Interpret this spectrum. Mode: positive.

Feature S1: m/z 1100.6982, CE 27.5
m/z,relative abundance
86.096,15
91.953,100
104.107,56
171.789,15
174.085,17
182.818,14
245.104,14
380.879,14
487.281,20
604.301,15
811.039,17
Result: Small ions: 104.107 C5H14NO+, 86.096 C5H12N+. Often a marker: 104.107 (choline); isomers are possible. RT 4.1 min.

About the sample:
Organism: Mus musculus
Instrument: Thermo Q Exactive Orbitrap
Medium: control diet
Treatment: dimethyl fumarate
Material: blood plasma
Sample: diet: ctrl; chromatography: Reversed phase; Thermo Acclaim C30 (150 x 2.1mm,3um)
Study: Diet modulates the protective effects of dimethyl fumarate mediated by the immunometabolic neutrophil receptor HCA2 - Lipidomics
